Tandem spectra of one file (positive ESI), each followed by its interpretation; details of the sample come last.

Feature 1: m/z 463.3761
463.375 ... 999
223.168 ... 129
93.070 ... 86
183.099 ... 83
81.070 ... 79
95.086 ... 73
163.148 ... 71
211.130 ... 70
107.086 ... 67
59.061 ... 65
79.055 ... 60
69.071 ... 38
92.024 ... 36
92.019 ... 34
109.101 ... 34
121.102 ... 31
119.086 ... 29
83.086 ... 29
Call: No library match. Formula: undetermined. Fragments with one fitting formula: 121.102 C9H13+, 119.086 C9H11+, 109.101 C8H13+, 107.086 C8H11+, 95.086 C7H11+, 93.070 C7H9+, 92.024 C4H2N3+, 83.086 C6H11+, 81.070 C6H9+, 79.055 C6H7+, 69.071 C5H9+, 59.061 C2H7N2+. Elutes at 5.8 min.

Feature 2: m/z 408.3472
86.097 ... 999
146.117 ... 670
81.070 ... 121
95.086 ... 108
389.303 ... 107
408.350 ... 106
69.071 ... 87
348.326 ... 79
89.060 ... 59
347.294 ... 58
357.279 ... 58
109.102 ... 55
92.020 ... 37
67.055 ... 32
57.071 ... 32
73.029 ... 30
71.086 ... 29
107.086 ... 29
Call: Ion C25H46NO3+, likely [M+H]+ of C25H45NO3; structure open. Likely class: Carboxylic acids and derivatives. (p = 0.89). Elutes at 5.9 min.
Peak assignments: m/z 69.071 C5H9+ | m/z 81.070 C6H9+ | m/z 86.097 C5H12N+ | m/z 95.086 C7H11+ | m/z 109.102 C8H13+ | m/z 146.117 C7H16NO2+ | m/z 348.326 C23H42NO+ (loss of C2H4O2) | m/z 408.350 precursor

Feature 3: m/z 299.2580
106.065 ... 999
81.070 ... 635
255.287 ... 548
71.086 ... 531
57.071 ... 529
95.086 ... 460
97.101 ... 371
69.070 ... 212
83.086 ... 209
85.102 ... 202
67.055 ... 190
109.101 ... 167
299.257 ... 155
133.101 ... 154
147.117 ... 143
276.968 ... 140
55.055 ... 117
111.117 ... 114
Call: Composition C18H35O3+; not identified further. (p = 1.00). Elutes at 6.1 min.
Peak assignments: m/z 55.055 C4H7+ | m/z 57.071 C4H9+ | m/z 67.055 C5H7+ | m/z 69.070 C5H9+ | m/z 71.086 C5H11+ | m/z 81.070 C6H9+ | m/z 83.086 C6H11+ | m/z 85.102 C6H13+ | m/z 95.086 C7H11+ | m/z 97.101 C7H13+ | m/z 109.101 C8H13+ | m/z 111.117 C8H15+ | m/z 133.101 C10H13+ | m/z 147.117 C11H15+ | m/z 299.257 precursor
Structure candidates, most likely first: FA 18:1+1O, CCCCCCCCC1OC1CCCCCCCC(=O)O as [M+H]+: 25% | 9,10-Dihydroxystearic acid, CCCCCCCCC(O)C(O)CCCCCCCC(=O)O as [M+H-H2O]+: 5% | none of these: 70%

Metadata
Organism: Homo sapiens
Mass spectrometer: Q-Exactive MS
Study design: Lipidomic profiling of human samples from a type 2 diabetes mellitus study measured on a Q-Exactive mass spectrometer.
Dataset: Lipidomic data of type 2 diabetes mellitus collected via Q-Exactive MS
